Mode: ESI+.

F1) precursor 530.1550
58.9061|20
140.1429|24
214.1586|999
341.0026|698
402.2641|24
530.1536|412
Tentative formulas, best first: C28H24N3O8+ (76% of fragment height). Retention 7.4 min.

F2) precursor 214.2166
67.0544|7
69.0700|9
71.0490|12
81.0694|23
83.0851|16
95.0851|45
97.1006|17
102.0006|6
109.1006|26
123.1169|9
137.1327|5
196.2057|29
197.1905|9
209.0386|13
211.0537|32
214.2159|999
C13H28NO+; most likely C13H27NO as [M+H]+. No structure assigned. Estimated probability 0.83. Retention 7.4 min.
Assigned peaks: 67.0544 C5H7+; 69.0700 C5H9+; 71.0490 C4H7O+; 81.0694 C6H9+; 83.0851 C6H11+; 95.0851 C7H11+; 97.1006 C7H13+; 109.1006 C8H13+; 137.1327 C10H17+ loss of C3H11NO; 196.2057 C13H26N+ loss of H2O; 214.2159 C13H28NO+ precursor

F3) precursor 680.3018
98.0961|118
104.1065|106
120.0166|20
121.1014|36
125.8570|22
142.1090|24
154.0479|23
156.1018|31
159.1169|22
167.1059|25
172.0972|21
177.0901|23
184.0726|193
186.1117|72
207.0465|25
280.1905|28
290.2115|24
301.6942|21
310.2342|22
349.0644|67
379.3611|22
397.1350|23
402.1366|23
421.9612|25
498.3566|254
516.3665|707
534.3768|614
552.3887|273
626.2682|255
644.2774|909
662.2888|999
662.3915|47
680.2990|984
Precursor loses H2O to 662.2888, 2 H2O to 644.2774, 3 H2O to 626.2682. By mass alone: 104.1065 C5H14NO+, 98.0961 C6H12N+. Retention 7.5 min.

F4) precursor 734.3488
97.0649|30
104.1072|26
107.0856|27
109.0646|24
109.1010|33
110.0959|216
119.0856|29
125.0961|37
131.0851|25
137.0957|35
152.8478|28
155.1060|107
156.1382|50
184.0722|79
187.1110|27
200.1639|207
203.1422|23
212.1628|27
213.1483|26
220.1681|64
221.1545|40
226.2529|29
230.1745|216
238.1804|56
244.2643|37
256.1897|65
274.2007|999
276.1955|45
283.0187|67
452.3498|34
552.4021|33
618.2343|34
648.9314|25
By mass alone: 155.1060 C9H15O2+, 110.0959 C7H12N+. Retention 8.2 min.

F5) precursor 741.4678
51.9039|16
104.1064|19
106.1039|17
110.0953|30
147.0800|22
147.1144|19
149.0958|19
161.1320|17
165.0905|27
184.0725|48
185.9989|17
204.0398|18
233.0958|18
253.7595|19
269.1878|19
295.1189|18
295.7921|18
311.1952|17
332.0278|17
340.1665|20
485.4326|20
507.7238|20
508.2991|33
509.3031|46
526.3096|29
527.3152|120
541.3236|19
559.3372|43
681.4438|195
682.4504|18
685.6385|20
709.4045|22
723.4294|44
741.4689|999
Precursor loses C2H4O2 to 681.4438. By mass alone: 165.0905 C10H13O2+, 161.1320 C12H17+, 149.0958 C10H13O+, 104.1064 C5H14NO+. Retention 8.4 min.

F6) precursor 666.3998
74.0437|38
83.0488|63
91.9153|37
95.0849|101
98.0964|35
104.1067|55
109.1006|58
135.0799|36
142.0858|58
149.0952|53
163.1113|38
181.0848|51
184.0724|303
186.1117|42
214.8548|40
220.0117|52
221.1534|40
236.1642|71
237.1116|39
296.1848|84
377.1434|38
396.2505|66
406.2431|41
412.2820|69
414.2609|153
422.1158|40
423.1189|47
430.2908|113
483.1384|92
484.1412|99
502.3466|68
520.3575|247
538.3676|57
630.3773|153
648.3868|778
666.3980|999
Precursor loses H2O to 648.3868, 2 H2O to 630.3773. By mass alone: 149.0952 C10H13O+, 142.0858 C7H12NO2+, 109.1006 C8H13+, 104.1067 C5H14NO+, 95.0849 C7H11+, 83.0488 C5H7O+. Retention 8.4 min.

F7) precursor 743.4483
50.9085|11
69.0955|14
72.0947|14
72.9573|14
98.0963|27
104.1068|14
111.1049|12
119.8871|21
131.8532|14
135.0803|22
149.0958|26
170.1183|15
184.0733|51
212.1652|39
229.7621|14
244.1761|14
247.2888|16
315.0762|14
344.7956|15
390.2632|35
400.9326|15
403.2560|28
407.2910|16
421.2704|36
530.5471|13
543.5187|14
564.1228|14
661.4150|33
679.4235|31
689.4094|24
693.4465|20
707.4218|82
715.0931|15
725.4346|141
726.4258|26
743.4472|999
Precursor loses H2O to 725.4346. By mass alone: 149.0958 C10H13O+, 135.0803 C9H11O+, 104.1068 C5H14NO+, 98.0963 C6H12N+. Retention 8.6 min.

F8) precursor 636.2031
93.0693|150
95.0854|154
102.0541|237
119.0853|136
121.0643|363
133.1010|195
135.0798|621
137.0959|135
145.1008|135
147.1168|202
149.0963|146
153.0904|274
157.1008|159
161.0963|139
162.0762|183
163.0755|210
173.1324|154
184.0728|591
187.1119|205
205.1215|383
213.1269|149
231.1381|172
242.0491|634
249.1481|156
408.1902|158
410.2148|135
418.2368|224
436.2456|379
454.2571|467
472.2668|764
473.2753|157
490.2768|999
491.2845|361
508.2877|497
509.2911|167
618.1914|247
Precursor loses H2O to 618.1914. By mass alone: 157.1008 C12H13+, 153.0904 C9H13O2+, 145.1008 C11H13+, 137.0959 C9H13O+, 135.0798 C9H11O+, 133.1010 C10H13+, 121.0643 C8H9O+, 119.0853 C9H11+, 102.0541 C4H8NO2+, 95.0854 C7H11+, 93.0693 C7H9+. Retention 8.8 min.

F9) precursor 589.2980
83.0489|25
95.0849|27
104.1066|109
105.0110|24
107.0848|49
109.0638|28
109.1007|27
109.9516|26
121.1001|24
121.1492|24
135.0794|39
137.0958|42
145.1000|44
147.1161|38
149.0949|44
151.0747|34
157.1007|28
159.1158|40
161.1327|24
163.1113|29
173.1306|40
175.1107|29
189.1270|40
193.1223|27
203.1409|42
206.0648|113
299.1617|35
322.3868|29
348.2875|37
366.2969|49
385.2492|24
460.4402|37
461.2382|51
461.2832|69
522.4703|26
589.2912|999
By mass alone: 163.1113 C11H15O+, 159.1158 C12H15+, 157.1007 C12H13+, 151.0747 C9H11O2+, 147.1161 C11H15+, 137.0958 C9H13O+, 109.1007 C8H13+, 107.0848 C8H11+, 104.1066 C5H14NO+, 95.0849 C7H11+, 83.0489 C5H7O+. Often a marker: 104.1066 (choline); isomers are possible. Retention 9.0 min.

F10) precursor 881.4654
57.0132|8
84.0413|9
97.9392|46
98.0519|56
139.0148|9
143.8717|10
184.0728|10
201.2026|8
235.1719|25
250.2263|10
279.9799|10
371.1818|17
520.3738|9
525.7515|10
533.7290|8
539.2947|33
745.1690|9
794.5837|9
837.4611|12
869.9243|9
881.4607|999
The ion is C47H70NaO14+. This ion alone may not settle the call. Retention 9.4 min.

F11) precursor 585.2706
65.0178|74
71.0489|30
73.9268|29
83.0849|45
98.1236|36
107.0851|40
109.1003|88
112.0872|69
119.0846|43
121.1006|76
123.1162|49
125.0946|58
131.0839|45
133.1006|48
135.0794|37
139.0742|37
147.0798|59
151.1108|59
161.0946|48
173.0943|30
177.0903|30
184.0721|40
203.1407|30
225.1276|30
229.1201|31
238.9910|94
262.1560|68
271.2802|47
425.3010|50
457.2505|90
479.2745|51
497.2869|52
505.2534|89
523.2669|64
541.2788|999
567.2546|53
C33H37N4O6+; most likely C33H36N4O6 as [M+H]+. No structure assigned. This scan alone may not settle the call. Estimated probability 0.70. Retention 9.5 min.
Assigned peaks: 83.0849 C6H11+; 109.1003 C8H13+; 112.0872 C5H10N3+; 119.0846 C9H11+; 121.1006 C9H13+; 123.1162 C9H15+; 133.1006 C10H13+; 147.0798 C10H11O+; 151.1108 C10H15O+; 161.0946 C11H13O+; 523.2669 C32H35N4O3+ loss of CH2O3; 541.2788 C32H37N4O4+ loss of CO2

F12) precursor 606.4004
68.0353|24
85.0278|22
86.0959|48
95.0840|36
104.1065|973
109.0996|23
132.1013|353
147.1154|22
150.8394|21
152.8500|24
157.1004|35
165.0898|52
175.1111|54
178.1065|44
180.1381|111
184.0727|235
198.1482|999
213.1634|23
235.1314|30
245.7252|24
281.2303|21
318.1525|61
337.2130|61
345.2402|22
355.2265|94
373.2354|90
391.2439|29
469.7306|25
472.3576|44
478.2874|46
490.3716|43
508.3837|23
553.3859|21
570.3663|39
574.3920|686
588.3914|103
By mass alone: 132.1013 C6H14NO2+, 104.1065 C5H14NO+. Often a marker: 104.1065 (choline); isomers are possible. Retention 9.5 min.

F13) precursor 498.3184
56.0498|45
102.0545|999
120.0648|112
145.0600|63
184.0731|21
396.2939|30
Best ion formula, uncertain: C23H49NO8P+. Likely class: Glycerophospholipids. Estimated probability 0.50. Retention 9.6 min.
Assigned peaks: 56.0498 C3H6N+; 102.0545 C4H8NO2+; 120.0648 C4H10NO3+
Structure candidates for C23H48NO8P [M+H]+, most likely first: CCCCCCCCCCCCCCCCOCC(O)COP(=O)(O)OC(C)C(N)C(=O)O: 0.10; not listed: 0.90

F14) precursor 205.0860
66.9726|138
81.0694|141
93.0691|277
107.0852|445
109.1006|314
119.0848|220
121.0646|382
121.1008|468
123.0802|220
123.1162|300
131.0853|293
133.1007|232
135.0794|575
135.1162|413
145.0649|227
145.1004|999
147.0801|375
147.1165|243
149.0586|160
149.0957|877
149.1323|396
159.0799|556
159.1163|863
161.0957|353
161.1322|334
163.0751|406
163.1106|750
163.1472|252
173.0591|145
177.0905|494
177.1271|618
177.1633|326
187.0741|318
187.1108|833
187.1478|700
Best ion formula, uncertain: C12H13O3+. Estimated probability 0.88. Retention 9.7 min.
Assigned peaks: 81.0694 C6H9+; 93.0691 C7H9+; 107.0852 C8H11+ loss of C4H2O3; 119.0848 C9H11+ loss of C3H2O3; 121.0646 C8H9O+ loss of C4H4O2; 121.1008 C9H13+ loss of C3O3; 123.0802 C8H11O+ loss of C4H2O2; 131.0853 C10H11+ loss of C2H2O3; 133.1007 C10H13+ loss of C2O3; 135.0794 C9H11O+ loss of C3H2O2; 145.0649 C10H9O+ loss of C2H4O2; 147.0801 C10H11O+ loss of C2H2O2; 149.0586 C9H9O2+ loss of C3H4O; 149.0957 C10H13O+ loss of C2O2; 159.0799 C11H11O+ loss of CH2O2; 161.0957 C11H13O+ loss of CO2; 163.0751 C10H11O2+ loss of C2H2O; 173.0591 C11H9O2+ loss of CH4O; 177.0905 C11H13O2+ loss of CO; 187.0741 C12H11O2+ loss of H2O

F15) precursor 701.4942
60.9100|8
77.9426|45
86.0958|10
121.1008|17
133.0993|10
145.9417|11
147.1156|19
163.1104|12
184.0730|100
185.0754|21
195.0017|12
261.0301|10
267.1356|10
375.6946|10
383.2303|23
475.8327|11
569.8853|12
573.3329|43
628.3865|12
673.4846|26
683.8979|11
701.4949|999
Best ion formula, uncertain: C38H71NO8P+. The selected precursor is its M+1 isotope peak. Retention 10.3 min.

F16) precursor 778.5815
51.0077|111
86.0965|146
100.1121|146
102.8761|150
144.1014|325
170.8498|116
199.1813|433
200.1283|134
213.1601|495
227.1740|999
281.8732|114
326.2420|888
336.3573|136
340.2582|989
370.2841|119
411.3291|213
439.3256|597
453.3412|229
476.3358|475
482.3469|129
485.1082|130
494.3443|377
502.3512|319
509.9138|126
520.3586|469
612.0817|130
By mass alone: 144.1014 C7H14NO2+, 100.1121 C6H14N+, 86.0965 C5H12N+. Retention 10.4 min.

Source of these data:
Source given for the study: environmental samples
MS platform: LTQ Orbitrap Elite
Material: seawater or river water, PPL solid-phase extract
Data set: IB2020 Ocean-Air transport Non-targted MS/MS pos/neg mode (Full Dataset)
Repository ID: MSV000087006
